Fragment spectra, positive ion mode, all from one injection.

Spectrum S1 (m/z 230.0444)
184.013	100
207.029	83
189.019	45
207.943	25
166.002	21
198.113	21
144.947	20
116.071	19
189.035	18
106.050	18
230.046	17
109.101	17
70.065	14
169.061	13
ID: By mass alone: 169.061 C7H9N2O3+, 116.071 C5H10NO2+, 106.050 C3H8NO3+, 70.065 C4H8N+. It comes off at 18 s.

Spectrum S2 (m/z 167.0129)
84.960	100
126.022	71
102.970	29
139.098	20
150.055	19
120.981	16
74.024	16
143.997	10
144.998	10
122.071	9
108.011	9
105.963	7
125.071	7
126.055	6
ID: Likely inorganic or metal-containing ion. A better scan would help confirm this. Confidence 0.78. It comes off at 18 s.

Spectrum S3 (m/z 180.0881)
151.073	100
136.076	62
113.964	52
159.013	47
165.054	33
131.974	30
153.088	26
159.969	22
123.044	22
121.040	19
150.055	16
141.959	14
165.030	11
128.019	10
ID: By mass alone: 136.076 C8H10NO+, 123.044 C7H7O2+. Commonly read as 136.076 (tyrosine immonium), though other structures fit. It comes off at 18 s.

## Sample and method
Sample origin: Alternaria
Acquired on: Q Exactive
Sample: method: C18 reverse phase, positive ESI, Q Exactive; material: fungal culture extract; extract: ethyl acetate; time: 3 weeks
Project: Chemical and Genetic Fungal Diversity
Keywords: LCMS, ALTERNARIA
Accession: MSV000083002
